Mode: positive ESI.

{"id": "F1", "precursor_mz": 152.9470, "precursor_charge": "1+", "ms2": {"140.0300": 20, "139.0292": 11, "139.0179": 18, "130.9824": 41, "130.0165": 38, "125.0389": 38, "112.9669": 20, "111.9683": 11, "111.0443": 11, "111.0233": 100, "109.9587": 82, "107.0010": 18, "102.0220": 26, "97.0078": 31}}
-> No confident match or formula. tR 43 s.

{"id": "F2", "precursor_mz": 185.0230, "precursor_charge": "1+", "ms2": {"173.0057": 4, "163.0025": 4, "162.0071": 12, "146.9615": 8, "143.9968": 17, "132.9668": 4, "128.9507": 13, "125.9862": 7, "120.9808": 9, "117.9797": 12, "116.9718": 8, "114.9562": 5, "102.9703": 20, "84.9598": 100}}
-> Reads as calcium adduct ion (CaC5H9N2O3+). Estimated probability 0.93. tR 42 s.

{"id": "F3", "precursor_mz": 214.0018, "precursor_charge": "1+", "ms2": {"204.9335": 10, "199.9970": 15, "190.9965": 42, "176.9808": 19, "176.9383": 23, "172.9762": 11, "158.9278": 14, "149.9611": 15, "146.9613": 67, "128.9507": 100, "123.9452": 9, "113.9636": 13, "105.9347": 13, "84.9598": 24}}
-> Likely inorganic or metal-containing ion. Estimated probability 0.80. tR 46 s.

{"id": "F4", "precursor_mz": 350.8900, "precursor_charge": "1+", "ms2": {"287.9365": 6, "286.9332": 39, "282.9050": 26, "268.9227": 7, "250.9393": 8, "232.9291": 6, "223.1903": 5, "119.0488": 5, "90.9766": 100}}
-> Likely inorganic or metal-containing ion. Estimated probability 0.80. tR 42 s.

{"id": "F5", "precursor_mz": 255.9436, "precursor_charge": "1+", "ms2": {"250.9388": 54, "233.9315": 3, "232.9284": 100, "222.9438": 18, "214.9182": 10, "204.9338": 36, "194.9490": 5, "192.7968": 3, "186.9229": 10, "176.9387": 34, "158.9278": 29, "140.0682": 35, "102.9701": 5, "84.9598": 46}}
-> Likely inorganic or metal-containing ion. Estimated probability 0.80. tR 44 s.

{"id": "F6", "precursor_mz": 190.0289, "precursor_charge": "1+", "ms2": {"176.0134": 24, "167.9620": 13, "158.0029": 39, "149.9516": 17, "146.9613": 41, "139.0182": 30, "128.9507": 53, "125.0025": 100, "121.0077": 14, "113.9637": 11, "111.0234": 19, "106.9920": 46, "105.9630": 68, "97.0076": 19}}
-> Likely inorganic or metal-containing ion. Estimated probability 0.80. tR 44 s.

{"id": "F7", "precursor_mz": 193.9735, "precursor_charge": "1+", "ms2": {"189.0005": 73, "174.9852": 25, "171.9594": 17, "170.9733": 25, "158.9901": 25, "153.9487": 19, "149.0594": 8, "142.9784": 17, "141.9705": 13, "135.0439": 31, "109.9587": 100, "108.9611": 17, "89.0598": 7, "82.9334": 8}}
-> Likely inorganic or metal-containing ion. Estimated probability 0.80. tR 42 s.

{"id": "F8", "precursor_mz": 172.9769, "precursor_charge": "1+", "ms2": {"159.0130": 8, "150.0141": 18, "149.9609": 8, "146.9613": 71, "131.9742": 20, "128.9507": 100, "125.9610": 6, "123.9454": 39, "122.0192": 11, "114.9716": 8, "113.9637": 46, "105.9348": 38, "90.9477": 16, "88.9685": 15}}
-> Likely inorganic or metal-containing ion. Estimated probability 0.80. tR 45 s.

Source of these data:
Mass spectrometer: Q Exactive
Method: positive mode
Run type: blank
Data set: Marine DOM Hawaii K-Bay Survey
MassIVE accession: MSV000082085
